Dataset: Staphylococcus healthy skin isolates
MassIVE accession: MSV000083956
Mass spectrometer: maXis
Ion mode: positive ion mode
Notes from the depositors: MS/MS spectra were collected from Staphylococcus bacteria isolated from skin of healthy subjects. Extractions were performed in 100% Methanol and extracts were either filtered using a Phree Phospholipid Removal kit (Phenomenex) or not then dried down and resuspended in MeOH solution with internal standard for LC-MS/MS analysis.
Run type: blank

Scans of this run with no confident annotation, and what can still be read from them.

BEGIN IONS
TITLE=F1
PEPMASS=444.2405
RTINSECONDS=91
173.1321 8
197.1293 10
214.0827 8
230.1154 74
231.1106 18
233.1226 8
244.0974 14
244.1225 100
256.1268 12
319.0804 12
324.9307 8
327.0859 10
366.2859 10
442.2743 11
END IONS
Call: Ion C19H34N5O7+, likely [M+H]+ of C19H33N5O7; structure open. This scan alone may not settle the call. Confidence 0.72.
Peak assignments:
- 244.1225 = C5H18N5O6+
- 244.0974 = C14H14NO3+
- 233.1226 = C8H17N4O4+
- 214.0827 = C8H12N3O4+
- 197.1293 = C10H17N2O2+
- 173.1321 = C13H17+
Ranked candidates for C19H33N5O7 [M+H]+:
- 0.06 CCC(C)C(NC(=O)C(N)CO)C(=O)N1CCCC1C(=O)NC(CCC(N)=O)C(=O)O (in silico)
- 0.04 CC(C)CC(NC(=O)C(N)CO)C(=O)N1CCCC1C(=O)NC(CCC(N)=O)C(=O)O (in silico)
- 0.90 other

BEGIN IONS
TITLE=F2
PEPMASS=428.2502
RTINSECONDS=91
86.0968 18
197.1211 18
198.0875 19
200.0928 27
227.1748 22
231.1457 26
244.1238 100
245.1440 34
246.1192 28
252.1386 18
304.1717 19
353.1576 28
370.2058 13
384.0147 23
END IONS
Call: Ion C19H34N5O6+, likely [M+H]+ of C19H33N5O6; structure open. Class: Polypeptides. This scan alone may not settle the call. Confidence 0.92.
Peak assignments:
- 370.2058 = C16H28N5O5+ loss of C3H6O
- 304.1717 = C14H26NO6+
- 252.1386 = C17H18NO+
- 246.1192 = C8H16N5O4+
- 244.1238 = C5H18N5O6+
- 231.1457 = C9H19N4O3+
- 227.1748 = C12H23N2O2+
- 198.0875 = C8H12N3O3+
- 86.0968 = C5H12N+
Ranked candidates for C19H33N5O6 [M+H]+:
- 0.13 CCC(C)C(NC(=O)C(C)N)C(=O)N1CCCC1C(=O)NC(CCC(N)=O)C(=O)O (in silico)
- 0.08 CC(C)CC(NC(=O)C(C)N)C(=O)N1CCCC1C(=O)NC(CCC(N)=O)C(=O)O (in silico)
- 0.79 other

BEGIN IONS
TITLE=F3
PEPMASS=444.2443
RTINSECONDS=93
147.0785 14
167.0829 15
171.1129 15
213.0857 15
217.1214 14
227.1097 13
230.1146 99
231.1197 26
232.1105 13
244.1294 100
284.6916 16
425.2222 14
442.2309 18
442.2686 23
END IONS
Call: Ion C19H34N5O7+, likely [M+H]+ of C19H33N5O7; structure open. This scan alone may not settle the call. Confidence 0.89.
Peak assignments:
- 244.1294 = C10H18N3O4+
- 232.1105 = C17H14N+
- 227.1097 = C8H19O7+
- 217.1214 = C14H17O2+
- 213.0857 = C9H13N2O4+
- 171.1129 = C8H15N2O2+
- 167.0829 = C8H11N2O2+
Ranked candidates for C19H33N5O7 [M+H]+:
- 0.07 CCC(C)C(NC(=O)C(N)CO)C(=O)N1CCCC1C(=O)NC(CCC(N)=O)C(=O)O (in silico)
- 0.05 CC(C)CC(NC(=O)C(N)CO)C(=O)N1CCCC1C(=O)NC(CCC(N)=O)C(=O)O (in silico)
- 0.88 other

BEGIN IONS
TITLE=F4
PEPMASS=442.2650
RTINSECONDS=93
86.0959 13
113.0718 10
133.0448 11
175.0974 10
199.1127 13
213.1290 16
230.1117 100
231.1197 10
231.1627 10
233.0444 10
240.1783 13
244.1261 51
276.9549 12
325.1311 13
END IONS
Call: Ion C20H36N5O6+, likely [M+H]+ of C20H35N5O6; structure open. This scan alone may not settle the call. Confidence 0.91.
Peak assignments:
- 231.1627 = C13H19N4+
- 231.1197 = C11H19O5+
- 213.1290 = C15H17O+
- 199.1127 = C14H15O+
- 113.0718 = C5H9N2O+
- 86.0959 = C5H12N+
Ranked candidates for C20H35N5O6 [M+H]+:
- 0.07 CCC(C)C(N)C(=O)NC(C(=O)N1CCCC1C(=O)NC(CC(N)=O)C(=O)O)C(C)C (in silico)
- 0.03 CC(C)CC(N)C(=O)NC(C(=O)N1CCCC1C(=O)NC(CC(N)=O)C(=O)O)C(C)C (in silico)
- 0.90 other

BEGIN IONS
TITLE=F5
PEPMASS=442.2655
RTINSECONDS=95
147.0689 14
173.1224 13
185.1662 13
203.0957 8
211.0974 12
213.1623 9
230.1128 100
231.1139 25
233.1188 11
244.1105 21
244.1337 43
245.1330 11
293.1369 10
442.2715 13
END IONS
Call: Ion C20H36N5O6+, likely [M+H]+ of C20H35N5O6; structure open. This scan alone may not settle the call. Confidence 0.90.
Peak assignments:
- 293.1369 = C16H21O5+
- 233.1188 = C14H17O3+
- 230.1128 = C9H16N3O4+
- 213.1623 = C16H21+
- 185.1662 = C10H21N2O+
Ranked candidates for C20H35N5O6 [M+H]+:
- 0.07 CCC(C)C(N)C(=O)NC(C(=O)N1CCCC1C(=O)NC(CC(N)=O)C(=O)O)C(C)C (in silico)
- 0.03 CC(C)CC(N)C(=O)NC(C(=O)N1CCCC1C(=O)NC(CC(N)=O)C(=O)O)C(C)C (in silico)
- 0.90 other

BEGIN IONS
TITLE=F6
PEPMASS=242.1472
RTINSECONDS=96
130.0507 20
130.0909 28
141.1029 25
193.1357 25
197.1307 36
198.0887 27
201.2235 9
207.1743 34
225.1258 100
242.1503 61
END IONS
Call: Tentative composition C11H20N3O3+. This scan alone may not settle the call. Much of the strong signal is not assigned to this ion.

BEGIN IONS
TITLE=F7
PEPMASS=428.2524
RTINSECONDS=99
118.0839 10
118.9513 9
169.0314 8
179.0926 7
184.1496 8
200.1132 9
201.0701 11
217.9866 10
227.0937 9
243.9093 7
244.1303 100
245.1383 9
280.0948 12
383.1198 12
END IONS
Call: Ion C19H34N5O6+, likely [M+H]+ of C19H33N5O6; structure open. Class: Polypeptides. This scan alone may not settle the call. Confidence 0.83.
Peak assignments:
- 245.1383 = C12H21O5+
- 244.1303 = C10H18N3O4+
- 201.0701 = C16H9+
- 200.1132 = C7H14N5O2+
Ranked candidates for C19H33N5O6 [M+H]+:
- 0.11 CCC(C)C(NC(=O)C(C)N)C(=O)N1CCCC1C(=O)NC(CCC(N)=O)C(=O)O (in silico)
- 0.07 CC(C)CC(NC(=O)C(C)N)C(=O)N1CCCC1C(=O)NC(CCC(N)=O)C(=O)O (in silico)
- 0.82 other

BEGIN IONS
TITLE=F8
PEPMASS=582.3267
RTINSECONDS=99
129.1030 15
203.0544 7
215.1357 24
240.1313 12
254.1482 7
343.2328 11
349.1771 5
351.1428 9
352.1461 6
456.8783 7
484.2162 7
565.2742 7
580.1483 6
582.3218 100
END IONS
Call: Ion C26H44N7O8+, likely [M+H]+ of C26H43N7O8; structure open. Class: Polypeptides. This scan alone may not settle the call. Confidence 0.85.
Peak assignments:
- 582.3218 = precursor
- 484.2162 = C19H30N7O8+ loss of C7H14
- 129.1030 = C6H13N2O+
Ranked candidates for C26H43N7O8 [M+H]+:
- 0.14 CC(C)C(NC(=O)C1CCCN1C(=O)C(CCCCN)NC(=O)C(CCC(N)=O)NC(=O)C1CCC(=O)N1)C(=O)O (in silico)
- 0.86 other

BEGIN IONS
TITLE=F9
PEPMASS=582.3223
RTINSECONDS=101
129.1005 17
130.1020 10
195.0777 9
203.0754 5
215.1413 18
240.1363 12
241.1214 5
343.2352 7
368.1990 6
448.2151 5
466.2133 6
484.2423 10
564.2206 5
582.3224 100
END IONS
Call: Ion C26H44N7O8+, likely [M+H]+ of C26H43N7O8; structure open. This scan alone may not settle the call. Confidence 0.85.
Peak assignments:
- 582.3224 = precursor
- 484.2423 = C21H34N5O8+ loss of C5H10N2
- 466.2133 = C22H32N3O8+
- 368.1990 = C14H30N3O8+
- 195.0777 = C9H11N2O3+
Ranked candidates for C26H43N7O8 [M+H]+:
- 0.14 CC(C)C(NC(=O)C1CCCN1C(=O)C(CCCCN)NC(=O)C(CCC(N)=O)NC(=O)C1CCC(=O)N1)C(=O)O (in silico)
- 0.86 other

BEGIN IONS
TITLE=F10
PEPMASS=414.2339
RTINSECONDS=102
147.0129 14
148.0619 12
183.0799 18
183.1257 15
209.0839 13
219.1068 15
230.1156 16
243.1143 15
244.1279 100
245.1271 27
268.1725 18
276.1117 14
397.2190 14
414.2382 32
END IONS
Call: Ion C18H32N5O6+, likely [M+H]+ of C18H31N5O6; structure open. Class: Polypeptides. This scan alone may not settle the call. Confidence 0.92.
Peak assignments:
- 414.2382 = precursor
- 268.1725 = C11H26NO6+
- 244.1279 = C10H18N3O4+
- 230.1156 = C9H16N3O4+
- 219.1068 = C7H15N4O4+
- 183.0799 = C13H11O+
Ranked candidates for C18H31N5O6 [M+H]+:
- 0.06 CC(N)C(=O)NC(C(=O)N1CCCC1C(=O)NC(CCC(N)=O)C(=O)O)C(C)C (in silico)
- 0.05 CCC(C)C(NC(=O)CN)C(=O)N1CCCC1C(=O)NC(CCC(N)=O)C(=O)O (in silico)
- 0.03 CC(C)CC(NC(=O)CN)C(=O)N1CCCC1C(=O)NC(CCC(N)=O)C(=O)O (in silico)
- 0.86 other

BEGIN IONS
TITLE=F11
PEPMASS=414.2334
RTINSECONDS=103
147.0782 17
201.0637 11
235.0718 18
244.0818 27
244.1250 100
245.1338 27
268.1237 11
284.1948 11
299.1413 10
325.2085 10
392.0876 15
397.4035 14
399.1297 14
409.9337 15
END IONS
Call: Ion C18H32N5O6+, likely [M+H]+ of C18H31N5O6; structure open. Class: Polypeptides. This scan alone may not settle the call. Confidence 0.91.
Peak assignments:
- 299.1413 = C17H19N2O3+
- 268.1237 = C7H18N5O6+
- 244.1250 = C5H18N5O6+
- 244.0818 = C10H14NO6+
Ranked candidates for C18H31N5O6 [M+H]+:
- 0.14 CCC(C)C(NC(=O)CN)C(=O)N1CCCC1C(=O)NC(CCC(N)=O)C(=O)O (in silico)
- 0.05 CC(C)CC(NC(=O)CN)C(=O)N1CCCC1C(=O)NC(CCC(N)=O)C(=O)O (in silico)
- 0.81 other

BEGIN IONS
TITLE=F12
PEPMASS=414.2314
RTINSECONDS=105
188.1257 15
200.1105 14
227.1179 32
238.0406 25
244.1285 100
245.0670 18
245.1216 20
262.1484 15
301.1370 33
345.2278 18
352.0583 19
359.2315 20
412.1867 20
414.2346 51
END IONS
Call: Ion C18H32N5O6+, likely [M+H]+ of C18H31N5O6; structure open. This scan alone may not settle the call. Confidence 0.74.
Peak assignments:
- 414.2346 = precursor
- 359.2315 = C16H31N4O5+ loss of C2HNO
- 301.1370 = C13H21N2O6+
- 262.1484 = C9H20N5O4+
- 245.1216 = C9H17N4O4+
- 244.1285 = C10H18N3O4+
- 227.1179 = C14H15N2O+
Ranked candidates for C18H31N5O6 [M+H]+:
- 0.11 CCC(C)C(NC(=O)CN)C(=O)N1CCCC1C(=O)NC(CCC(N)=O)C(=O)O (in silico)
- 0.04 CC(C)CC(NC(=O)CN)C(=O)N1CCCC1C(=O)NC(CCC(N)=O)C(=O)O (in silico)
- 0.85 other

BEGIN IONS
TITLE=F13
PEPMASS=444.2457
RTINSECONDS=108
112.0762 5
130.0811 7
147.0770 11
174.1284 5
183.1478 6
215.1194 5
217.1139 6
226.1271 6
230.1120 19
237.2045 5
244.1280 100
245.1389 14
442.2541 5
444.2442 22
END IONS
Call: Ion C19H34N5O7+, likely [M+H]+ of C19H33N5O7; structure open. This scan alone may not settle the call. Confidence 0.91.
Peak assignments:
- 444.2442 = precursor
- 245.1389 = C12H21O5+
- 244.1280 = C10H18N3O4+
- 237.2045 = C13H25N4+
- 230.1120 = C9H16N3O4+
- 215.1194 = C13H15N2O+
- 183.1478 = C10H19N2O+
- 174.1284 = C12H16N+
- 147.0770 = C5H11N2O3+
- 112.0762 = C6H10NO+
Ranked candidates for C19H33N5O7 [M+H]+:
- 0.08 CCC(C)C(NC(=O)C(N)CO)C(=O)N1CCCC1C(=O)NC(CCC(N)=O)C(=O)O (in silico)
- 0.05 CC(C)CC(NC(=O)C(N)CO)C(=O)N1CCCC1C(=O)NC(CCC(N)=O)C(=O)O (in silico)
- 0.87 other

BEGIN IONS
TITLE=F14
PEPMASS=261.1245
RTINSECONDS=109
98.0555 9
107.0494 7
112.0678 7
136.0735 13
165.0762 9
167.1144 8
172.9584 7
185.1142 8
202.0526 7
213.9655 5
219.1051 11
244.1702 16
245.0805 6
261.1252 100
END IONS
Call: Tentative composition C14H17N2O3+. This scan alone may not settle the call.

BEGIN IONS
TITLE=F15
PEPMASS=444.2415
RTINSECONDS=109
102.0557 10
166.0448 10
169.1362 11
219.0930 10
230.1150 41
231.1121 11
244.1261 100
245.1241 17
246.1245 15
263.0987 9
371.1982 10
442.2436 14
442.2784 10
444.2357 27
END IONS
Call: Ion C19H34N5O7+, likely [M+H]+ of C19H33N5O7; structure open. This scan alone may not settle the call. Confidence 0.87.
Peak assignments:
- 263.0987 = C8H15N4O6+
- 245.1241 = C9H17N4O4+
- 231.1121 = C13H15N2O2+
- 219.0930 = C15H11N2+
- 166.0448 = C3H8N3O5+
- 102.0557 = C4H8NO2+
Ranked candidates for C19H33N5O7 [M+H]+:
- 0.07 CCC(C)C(NC(=O)C(N)CO)C(=O)N1CCCC1C(=O)NC(CCC(N)=O)C(=O)O (in silico)
- 0.05 CC(C)CC(NC(=O)C(N)CO)C(=O)N1CCCC1C(=O)NC(CCC(N)=O)C(=O)O (in silico)
- 0.88 other

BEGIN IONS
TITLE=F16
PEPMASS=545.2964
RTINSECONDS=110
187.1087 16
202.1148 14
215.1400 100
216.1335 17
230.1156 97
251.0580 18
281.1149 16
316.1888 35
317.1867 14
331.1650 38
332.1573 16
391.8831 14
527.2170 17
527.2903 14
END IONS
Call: Tentative composition C23H41N6O9+. This scan alone may not settle the call. Confidence 0.59.
Peak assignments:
- 332.1573 = C12H22N5O6+
- 317.1867 = C18H25N2O3+
- 216.1335 = C9H18N3O3+
- 215.1400 = C10H19N2O3+
- 187.1087 = C8H15N2O3+
Ranked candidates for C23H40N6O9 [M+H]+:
- 0.12 CC(C)C(NC(=O)C1CCCN1C(=O)C(NC(=O)C(CCC(N)=O)NC(=O)C(N)C(C)O)C(C)O)C(=O)O (in silico)
- 0.88 other

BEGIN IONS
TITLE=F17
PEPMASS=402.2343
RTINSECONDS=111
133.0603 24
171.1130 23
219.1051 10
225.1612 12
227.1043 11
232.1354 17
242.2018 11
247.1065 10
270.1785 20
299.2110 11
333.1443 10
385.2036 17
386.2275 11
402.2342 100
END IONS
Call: Ion C17H32N5O6+, likely [M+H]+ of C17H31N5O6; structure open. This scan alone may not settle the call. Confidence 0.74.
Peak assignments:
- 402.2342 = precursor
- 385.2036 = C17H29N4O6+ loss of NH3
- 232.1354 = C14H18NO2+
- 225.1612 = C12H21N2O2+
- 171.1130 = C8H15N2O2+
- 133.0603 = C4H9N2O3+

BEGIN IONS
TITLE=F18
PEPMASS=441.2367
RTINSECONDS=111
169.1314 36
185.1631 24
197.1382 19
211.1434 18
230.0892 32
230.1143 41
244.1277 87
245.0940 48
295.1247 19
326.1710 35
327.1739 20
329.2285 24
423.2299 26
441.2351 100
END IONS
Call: Tentative composition C20H33N4O7+. This scan alone may not settle the call. Confidence 0.73.
Peak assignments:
- 441.2351 = precursor
- 329.2285 = C18H33O5+
- 326.1710 = C15H24N3O5+
- 295.1247 = C9H19N4O7+
- 244.1277 = C10H18N3O4+
- 230.1143 = C9H16N3O4+
- 211.1434 = C11H19N2O2+
- 197.1382 = C9H17N4O+
- 185.1631 = C10H21N2O+
- 169.1314 = C9H17N2O+

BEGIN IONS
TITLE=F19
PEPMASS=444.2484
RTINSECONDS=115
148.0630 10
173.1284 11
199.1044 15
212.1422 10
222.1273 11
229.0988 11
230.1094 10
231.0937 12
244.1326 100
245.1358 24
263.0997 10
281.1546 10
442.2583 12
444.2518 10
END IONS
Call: Ion C19H34N5O7+, likely [M+H]+ of C19H33N5O7; structure open. This scan alone may not settle the call. Confidence 0.80.
Peak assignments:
- 263.0997 = C8H15N4O6+
- 244.1326 = C15H18NO2+
- 222.1273 = C16H16N+
- 212.1422 = C15H18N+
- 199.1044 = C4H15N4O5+
- 173.1284 = C8H17N2O2+

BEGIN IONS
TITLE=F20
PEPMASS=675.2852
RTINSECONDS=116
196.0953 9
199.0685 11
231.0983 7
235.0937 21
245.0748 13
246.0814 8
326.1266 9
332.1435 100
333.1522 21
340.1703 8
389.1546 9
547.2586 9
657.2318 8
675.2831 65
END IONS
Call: Ion C27H43N6O14+, likely [M+H]+ of C27H42N6O14; structure open. This scan alone may not settle the call. Confidence 0.80.
Peak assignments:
- 675.2831 = precursor
- 196.0953 = C10H14NO3+

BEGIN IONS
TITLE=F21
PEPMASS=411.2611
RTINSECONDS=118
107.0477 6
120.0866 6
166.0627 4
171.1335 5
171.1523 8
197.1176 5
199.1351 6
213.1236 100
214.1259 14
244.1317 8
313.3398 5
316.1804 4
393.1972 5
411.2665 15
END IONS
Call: [M+H]+ of C20H34N4O5; probably CC(C)C(N)C(=O)NC(C(=O)N1CCCC1C(=O)N1CCCC1C(=O)O)C(C)C or a near isomer. Class: Polypeptides. Confidence 0.72.
Peak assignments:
- 244.1317 = C10H18N3O4+
- 213.1236 = C10H17N2O3+
- 197.1176 = C11H17O3+
Ranked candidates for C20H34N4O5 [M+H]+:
- 0.72 CC(C)C(N)C(=O)NC(C(=O)N1CCCC1C(=O)N1CCCC1C(=O)O)C(C)C
- 0.28 other

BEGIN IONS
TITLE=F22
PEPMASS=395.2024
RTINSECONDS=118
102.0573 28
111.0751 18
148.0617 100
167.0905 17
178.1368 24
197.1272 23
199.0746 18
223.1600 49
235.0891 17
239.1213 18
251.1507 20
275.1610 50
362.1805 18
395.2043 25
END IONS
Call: Formula: undetermined. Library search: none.

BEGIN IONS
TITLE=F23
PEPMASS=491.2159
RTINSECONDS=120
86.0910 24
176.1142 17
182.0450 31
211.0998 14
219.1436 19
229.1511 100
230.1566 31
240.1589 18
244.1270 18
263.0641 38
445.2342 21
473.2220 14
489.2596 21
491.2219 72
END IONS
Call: Ion C20H35N4O8S+, likely [M+H]+ of C20H34N4O8S; structure open. This scan alone may not settle the call. Confidence 0.83.
Peak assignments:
- 491.2219 = precursor
- 244.1270 = C10H18N3O4+
- 240.1589 = C13H22NO3+
- 182.0450 = C8H8NO4+

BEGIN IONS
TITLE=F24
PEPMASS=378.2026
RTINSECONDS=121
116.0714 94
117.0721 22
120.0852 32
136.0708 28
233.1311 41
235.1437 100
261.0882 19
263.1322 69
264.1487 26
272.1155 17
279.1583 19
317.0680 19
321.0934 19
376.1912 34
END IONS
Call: Tentative composition C19H28N3O5+. Confidence 0.52.
Peak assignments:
- 279.1583 = C16H23O4+ loss of C3H5N3O
- 264.1487 = C17H18N3+
- 261.0882 = C13H13N2O4+
- 235.1437 = C13H19N2O2+
- 233.1311 = C18H17+
- 136.0708 = C3H10N3O3+
- 116.0714 = C5H10NO2+
Ranked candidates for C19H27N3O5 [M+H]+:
- 0.28 Val-Tyr-Pro, CC(C)C(N)C(=O)NC(Cc1ccc(O)cc1)C(=O)N1CCCC1C(=O)O
- 0.10 Tyr-Val-Pro, CC(C)C(NC(=O)C(N)Cc1ccc(O)cc1)C(=O)N1CCCC1C(=O)O
- 0.62 other

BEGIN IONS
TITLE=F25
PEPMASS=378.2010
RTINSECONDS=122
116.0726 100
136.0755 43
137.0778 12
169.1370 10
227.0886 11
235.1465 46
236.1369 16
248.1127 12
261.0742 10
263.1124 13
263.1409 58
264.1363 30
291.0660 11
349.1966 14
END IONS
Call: Ion C19H28N3O5+, likely [M+H]+ of C19H27N3O5; structure open. Class: Carboxylic acids and derivatives. Confidence 0.75.
Peak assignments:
- 261.0742 = C14H13O5+
- 227.0886 = C11H15O5+
- 136.0755 = C8H10NO+
Ranked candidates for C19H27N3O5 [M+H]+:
- 0.20 Val-Tyr-Pro, CC(C)C(N)C(=O)NC(Cc1ccc(O)cc1)C(=O)N1CCCC1C(=O)O
- 0.18 Tyr-Val-Pro, CC(C)C(NC(=O)C(N)Cc1ccc(O)cc1)C(=O)N1CCCC1C(=O)O
- 0.62 other

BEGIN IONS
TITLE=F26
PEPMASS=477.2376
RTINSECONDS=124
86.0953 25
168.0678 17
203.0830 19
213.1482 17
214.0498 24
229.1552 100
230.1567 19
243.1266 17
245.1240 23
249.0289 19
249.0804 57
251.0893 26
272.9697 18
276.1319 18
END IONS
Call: Ion C20H37N4O7S+, likely [M+H]+ of C20H36N4O7S; structure open. This scan alone may not settle the call. Confidence 0.72.
Peak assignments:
- 245.1240 = C9H17N4O4+
- 229.1552 = C11H21N2O3+
- 213.1482 = C12H21O3+
- 168.0678 = C5H14NO3S+
- 86.0953 = C5H12N+

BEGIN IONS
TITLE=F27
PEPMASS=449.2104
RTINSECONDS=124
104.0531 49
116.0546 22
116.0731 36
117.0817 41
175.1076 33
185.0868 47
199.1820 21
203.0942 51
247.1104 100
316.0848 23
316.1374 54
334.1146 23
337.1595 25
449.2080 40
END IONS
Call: Ion C18H33N4O7S+, likely [M+H]+ of C18H32N4O7S; structure open. This scan alone may not settle the call. Confidence 0.77.
Peak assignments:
- 449.2080 = precursor
- 337.1595 = C17H25N2O3S+
- 316.1374 = C14H22NO7+
- 316.0848 = C13H18NO6S+
- 247.1104 = C10H19N2O3S+
- 199.1820 = C11H23N2O+
- 175.1076 = C7H15N2O3+
- 116.0546 = C5H10NS+
- 104.0531 = C4H10NS+
Ranked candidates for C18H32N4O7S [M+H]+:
- 0.31 CSCCC(NC(=O)C(NC(=O)C(N)C(C)O)C(C)O)C(=O)N1CCCC1C(=O)O
- 0.69 other

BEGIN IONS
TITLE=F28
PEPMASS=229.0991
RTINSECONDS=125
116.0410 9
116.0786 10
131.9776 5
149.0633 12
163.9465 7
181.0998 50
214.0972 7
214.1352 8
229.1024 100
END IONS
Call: Composition C10H17N2O2S+; not identified further. This scan alone may not settle the call.

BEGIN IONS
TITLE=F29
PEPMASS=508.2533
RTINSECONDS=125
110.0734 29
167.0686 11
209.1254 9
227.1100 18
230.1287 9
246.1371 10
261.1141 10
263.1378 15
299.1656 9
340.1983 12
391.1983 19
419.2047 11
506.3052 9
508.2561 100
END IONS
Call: Candidate ion formulas, none certain: C26H38NO9+ (91% of fragment height). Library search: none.
